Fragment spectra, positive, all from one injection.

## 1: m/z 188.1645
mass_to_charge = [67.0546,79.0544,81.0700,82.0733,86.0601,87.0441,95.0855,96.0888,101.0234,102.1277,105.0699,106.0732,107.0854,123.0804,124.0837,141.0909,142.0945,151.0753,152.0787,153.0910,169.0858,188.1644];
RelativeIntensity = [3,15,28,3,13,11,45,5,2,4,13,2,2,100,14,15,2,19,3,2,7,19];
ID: The ion is C10H22NO2+. Some main peaks are unassigned, so the spectrum may be mixed. Retention time: 110 s.

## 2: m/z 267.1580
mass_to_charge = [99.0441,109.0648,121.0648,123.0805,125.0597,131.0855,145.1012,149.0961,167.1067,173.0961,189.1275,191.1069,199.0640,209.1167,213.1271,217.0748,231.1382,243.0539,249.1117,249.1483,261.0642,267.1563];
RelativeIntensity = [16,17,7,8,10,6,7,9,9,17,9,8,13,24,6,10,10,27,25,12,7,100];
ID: Losses from the precursor: H2O to 249.1483, 2 H2O to 231.1382, 3 H2O to 213.1271. Small ions: 145.1012 C11H13+, 131.0855 C10H11+. Retention time: 111 s.

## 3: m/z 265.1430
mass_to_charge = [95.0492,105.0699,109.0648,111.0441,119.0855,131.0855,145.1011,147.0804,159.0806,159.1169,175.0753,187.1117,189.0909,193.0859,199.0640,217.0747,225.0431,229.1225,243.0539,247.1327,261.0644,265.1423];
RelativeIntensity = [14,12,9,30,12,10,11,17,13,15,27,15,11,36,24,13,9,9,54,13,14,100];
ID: The ion is C15H21O4+. This scan alone may not settle the call. (p = 0.98). Retention time: 111 s.
Peak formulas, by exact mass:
  95.0492 C6H7O+
  105.0699 C8H9+
  109.0648 C7H9O+
  111.0441 C6H7O2+
  119.0855 C9H11+
  131.0855 C10H11+
  145.1011 C11H13+
  147.0804 C10H11O+
  159.0806 C11H11O+
  159.1169 C12H15+
  175.0753 C11H11O2+
  187.1117 C13H15O+
  189.0909 C12H13O2+
  193.0859 C11H13O3+
  229.1225 C15H17O2+
  247.1327 C15H19O3+
  265.1423 C15H21O4+ (precursor)

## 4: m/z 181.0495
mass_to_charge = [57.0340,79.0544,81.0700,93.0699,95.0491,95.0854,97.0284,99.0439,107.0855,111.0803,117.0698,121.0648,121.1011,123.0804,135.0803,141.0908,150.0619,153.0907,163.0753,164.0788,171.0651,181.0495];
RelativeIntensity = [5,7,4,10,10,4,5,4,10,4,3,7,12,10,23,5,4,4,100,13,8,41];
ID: The ion is C9H9O4+. May be an in-source fragment. Some main peaks are unassigned, so the spectrum may be mixed. Retention time: 112 s.

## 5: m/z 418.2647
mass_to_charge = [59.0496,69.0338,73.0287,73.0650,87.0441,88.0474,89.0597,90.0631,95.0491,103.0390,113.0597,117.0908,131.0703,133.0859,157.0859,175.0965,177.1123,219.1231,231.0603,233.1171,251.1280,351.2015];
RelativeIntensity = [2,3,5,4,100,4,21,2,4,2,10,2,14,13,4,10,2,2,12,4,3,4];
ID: [M+NH4]+ of C17H36O10; a weak lead is COC(O)COCCOCCOCCOCCOCCOCCOCCO or something close to it. (p = 0.50). Retention time: 112 s.
Peak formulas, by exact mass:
  73.0287 C3H5O2+
  87.0441 C4H7O2+
  89.0597 C4H9O2+
  113.0597 C6H9O2+
  131.0703 C6H11O3+
  133.0859 C6H13O3+
  175.0965 C8H15O4+
  351.2015 C16H31O8+
Possible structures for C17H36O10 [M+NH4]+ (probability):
  COC(O)COCCOCCOCCOCCOCCOCCOCCO, p=17%
  not listed, p=83%

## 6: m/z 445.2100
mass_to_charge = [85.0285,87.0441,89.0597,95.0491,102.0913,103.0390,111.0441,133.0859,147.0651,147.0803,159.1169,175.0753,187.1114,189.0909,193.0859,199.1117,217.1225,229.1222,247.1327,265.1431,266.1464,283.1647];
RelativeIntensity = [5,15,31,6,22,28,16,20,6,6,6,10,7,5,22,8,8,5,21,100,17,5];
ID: [M+H]+ of C21H32O10; a weak lead is dihydrophaseic acid 4-O-glucoside, CC(C=CC1(O)C2(C)COC1(C)CC(OC1OC(CO)C(O)C(O)C1O)C2)=CC(=O)O or something close to it. (p = 0.57). Retention time: 112 s.
Peak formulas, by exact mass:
  85.0285 C4H5O2+
  87.0441 C4H7O2+
  89.0597 C4H9O2+
  95.0491 C6H7O+
  103.0390 C4H7O3+
  111.0441 C6H7O2+
  133.0859 C6H13O3+
  147.0651 C6H11O4+
  147.0803 C10H11O+
  159.1169 C12H15+
  175.0753 C11H11O2+
  187.1114 C13H15O+
  189.0909 C12H13O2+
  193.0859 C11H13O3+
  199.1117 C14H15O+
  217.1225 C14H17O2+
  229.1222 C15H17O2+
  247.1327 C15H19O3+
  265.1431 C15H21O4+
Possible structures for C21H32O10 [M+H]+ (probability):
  dihydrophaseic acid 4-O-glucoside, CC(C=CC1(O)C2(C)COC1(C)CC(OC1OC(CO)C(O)C(O)C1O)C2)=CC(=O)O, p=27%
  not listed, p=73%

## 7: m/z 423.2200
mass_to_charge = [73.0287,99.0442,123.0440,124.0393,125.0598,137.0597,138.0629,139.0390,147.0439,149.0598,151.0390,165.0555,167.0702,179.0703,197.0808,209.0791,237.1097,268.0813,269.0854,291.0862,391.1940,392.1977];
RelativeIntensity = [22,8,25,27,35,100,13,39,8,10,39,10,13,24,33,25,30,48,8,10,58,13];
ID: Losses from the precursor: CH4O to 391.1940. Small ions: 73.0287 C3H5O2+. Retention time: 112 s.

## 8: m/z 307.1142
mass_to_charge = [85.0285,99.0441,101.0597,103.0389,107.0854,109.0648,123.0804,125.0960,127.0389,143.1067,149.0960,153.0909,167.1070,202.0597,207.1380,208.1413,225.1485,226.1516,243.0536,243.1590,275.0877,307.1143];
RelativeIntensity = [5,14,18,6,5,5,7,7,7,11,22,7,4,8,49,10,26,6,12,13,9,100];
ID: Ion formula probably C14H20NaO6+. This ion alone may not settle the call. (p = 0.64). Retention time: 113 s.
Peak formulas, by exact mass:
  85.0285 C4H5O2+
  99.0441 C5H7O2+
  101.0597 C5H9O2+
  103.0389 C4H7O3+
  107.0854 C8H11+
  109.0648 C7H9O+
  127.0389 C6H7O3+
  143.1067 C8H15O2+
  149.0960 C10H13O+
  153.0909 C9H13O2+
  167.1070 C10H15O2+
  202.0597 C10H11NaO3+•
  275.0877 C13H16NaO5+
  307.1143 C14H20NaO6+ (precursor)

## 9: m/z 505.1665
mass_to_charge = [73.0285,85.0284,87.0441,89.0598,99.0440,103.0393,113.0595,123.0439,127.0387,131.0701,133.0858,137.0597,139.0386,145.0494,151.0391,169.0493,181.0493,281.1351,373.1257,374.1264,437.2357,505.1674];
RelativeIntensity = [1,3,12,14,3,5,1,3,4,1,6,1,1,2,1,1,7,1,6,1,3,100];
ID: Ion C23H30NaO11+, likely [M+Na]+ of C23H30O11; structure open. This ion alone may not settle the call. (p = 0.85). Retention time: 113 s.
Peak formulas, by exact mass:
  73.0285 C3H5O2+
  85.0284 C4H5O2+
  87.0441 C4H7O2+
  89.0598 C4H9O2+
  99.0440 C5H7O2+
  103.0393 C4H7O3+
  113.0595 C6H9O2+
  123.0439 C7H7O2+
  127.0387 C6H7O3+
  131.0701 C6H11O3+
  133.0858 C6H13O3+
  137.0597 C8H9O2+
  139.0386 C7H7O3+
  145.0494 C6H9O4+
  151.0391 C8H7O3+
  169.0493 C8H9O4+
  181.0493 C9H9O4+
  281.1351 C13H22NaO5+
  373.1257 C18H22NaO7+
  505.1674 C23H30NaO11+ (precursor)

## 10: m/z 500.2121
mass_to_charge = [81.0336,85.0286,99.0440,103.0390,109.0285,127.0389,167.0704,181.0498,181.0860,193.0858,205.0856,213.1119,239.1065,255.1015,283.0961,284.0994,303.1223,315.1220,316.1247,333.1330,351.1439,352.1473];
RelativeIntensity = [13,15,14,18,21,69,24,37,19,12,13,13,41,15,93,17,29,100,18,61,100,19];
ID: Ion C23H34NO11+, likely [M+NH4]+ of C23H30O11; structure open. (p = 0.93). Retention time: 113 s.
Peak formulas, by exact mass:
  81.0336 C5H5O+
  85.0286 C4H5O2+
  99.0440 C5H7O2+
  103.0390 C4H7O3+
  109.0285 C6H5O2+
  127.0389 C6H7O3+
  167.0704 C9H11O3+
  181.0498 C9H9O4+
  181.0860 C10H13O3+
  193.0858 C11H13O3+
  205.0856 C12H13O3+
  213.1119 C11H17O4+
  239.1065 C16H15O2+
  255.1015 C16H15O3+
  303.1223 C17H19O5+
  333.1330 C18H21O6+
  351.1439 C18H23O7+

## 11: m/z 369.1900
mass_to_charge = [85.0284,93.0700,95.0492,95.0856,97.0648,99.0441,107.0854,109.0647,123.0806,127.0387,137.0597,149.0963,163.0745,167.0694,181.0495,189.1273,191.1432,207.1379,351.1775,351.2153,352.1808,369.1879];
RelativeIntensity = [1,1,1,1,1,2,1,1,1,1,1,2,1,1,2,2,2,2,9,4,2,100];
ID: Ion formula probably C19H29O7+. This scan alone may not settle the call. (p = 0.90). Retention time: 113 s.
Peak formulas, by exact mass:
  85.0284 C4H5O2+
  93.0700 C7H9+
  95.0492 C6H7O+
  95.0856 C7H11+
  97.0648 C6H9O+
  99.0441 C5H7O2+
  107.0854 C8H11+
  109.0647 C7H9O+
  127.0387 C6H7O3+
  137.0597 C8H9O2+
  149.0963 C10H13O+
  163.0745 C10H11O2+
  167.0694 C9H11O3+
  181.0495 C9H9O4+
  189.1273 C13H17O+
  191.1432 C13H19O+
  207.1379 C13H19O2+
  369.1879 C19H29O7+ (precursor)

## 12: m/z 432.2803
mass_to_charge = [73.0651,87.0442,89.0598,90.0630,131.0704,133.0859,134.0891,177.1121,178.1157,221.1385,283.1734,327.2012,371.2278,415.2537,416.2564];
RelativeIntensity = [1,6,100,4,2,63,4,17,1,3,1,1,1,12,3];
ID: [M+NH4]+ of C18H38O10, probably Nonaethylene glycol, OCCOCCOCCOCCOCCOCCOCCOCCOCCO. (p = 0.88). Retention time: 114 s.
Peak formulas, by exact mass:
  87.0442 C4H7O2+
  89.0598 C4H9O2+ (*CCOCCO)
  133.0859 C6H13O3+ (*CCOCCOCCO)
  177.1121 C8H17O4+ (*CCOCCOCCOCCO)
  415.2537 C18H39O10+
Possible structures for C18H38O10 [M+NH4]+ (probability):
  Nonaethylene glycol, OCCOCCOCCOCCOCCOCCOCCOCCOCCO, p=88%
  not listed, p=12%

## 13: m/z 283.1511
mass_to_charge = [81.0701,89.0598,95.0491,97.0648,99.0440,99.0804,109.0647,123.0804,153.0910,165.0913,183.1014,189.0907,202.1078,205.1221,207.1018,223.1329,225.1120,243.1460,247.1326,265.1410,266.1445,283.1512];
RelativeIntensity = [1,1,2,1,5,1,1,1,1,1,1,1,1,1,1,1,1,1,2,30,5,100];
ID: Ion C13H24NaO5+, likely [M+Na]+ of C13H24O5; structure open. (p = 0.77). Retention time: 114 s.
Peak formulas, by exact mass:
  95.0491 C6H7O+
  99.0440 C5H7O2+
  109.0647 C7H9O+
  205.1221 C13H17O2+
  265.1410 C13H22NaO4+
  283.1512 C13H24NaO5+ (precursor)

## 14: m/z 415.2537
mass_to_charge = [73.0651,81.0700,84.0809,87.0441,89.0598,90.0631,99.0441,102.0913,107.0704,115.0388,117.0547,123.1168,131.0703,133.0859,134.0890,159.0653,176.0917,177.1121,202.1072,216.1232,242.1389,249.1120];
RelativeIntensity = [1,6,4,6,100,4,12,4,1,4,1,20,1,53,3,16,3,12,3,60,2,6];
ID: [M+H]+ of C18H38O10, probably Nonaethylene glycol, OCCOCCOCCOCCOCCOCCOCCOCCOCCO. Class: Organooxygen compounds. (p = 0.86). Retention time: 114 s.
Peak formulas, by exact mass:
  81.0700 C6H9+
  87.0441 C4H7O2+
  89.0598 C4H9O2+ (*CCOCCO)
  99.0441 C5H7O2+
  123.1168 C9H15+
  133.0859 C6H13O3+ (*CCOCCOCCO)
  159.0653 C7H11O4+
  177.1121 C8H17O4+ (*CCOCCOCCOCCO)
Possible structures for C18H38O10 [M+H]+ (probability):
  Nonaethylene glycol, OCCOCCOCCOCCOCCOCCOCCOCCOCCO, p=86%
  not listed, p=14%

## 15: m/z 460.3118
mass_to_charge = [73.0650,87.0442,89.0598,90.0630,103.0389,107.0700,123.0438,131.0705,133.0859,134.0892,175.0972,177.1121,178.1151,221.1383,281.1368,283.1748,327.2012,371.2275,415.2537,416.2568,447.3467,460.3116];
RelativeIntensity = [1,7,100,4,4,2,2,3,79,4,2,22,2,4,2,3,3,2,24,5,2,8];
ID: Tentatively PEG-10EO, CCOCCOCCOCCOCCOCCOCCOCCOCCOCCO (C20H42O10, [M+NH4]+). (p = 0.55). Retention time: 114 s.
Peak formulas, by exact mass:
  87.0442 C4H7O2+
  89.0598 C4H9O2+
  103.0389 C4H7O3+
  133.0859 C6H13O3+
  177.1121 C8H17O4+
  221.1383 C10H21O5+
  415.2537 C18H39O10+
  460.3116 C20H46NO10+ (precursor)
Possible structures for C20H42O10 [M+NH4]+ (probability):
  PEG-10EO, CCOCCOCCOCCOCCOCCOCCOCCOCCOCCO, p=55%
  not listed, p=45%

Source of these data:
Organism: Homo sapiens
MS platform: Q Exactive
Study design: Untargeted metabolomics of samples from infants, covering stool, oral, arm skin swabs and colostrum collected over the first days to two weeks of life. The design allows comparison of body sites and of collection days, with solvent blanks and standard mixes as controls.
Run details: extract: ethanol-water (9:1); method: C18 reverse phase, positive ESI, Q Exactive; material: arm skin swab; time: day 6
MassIVE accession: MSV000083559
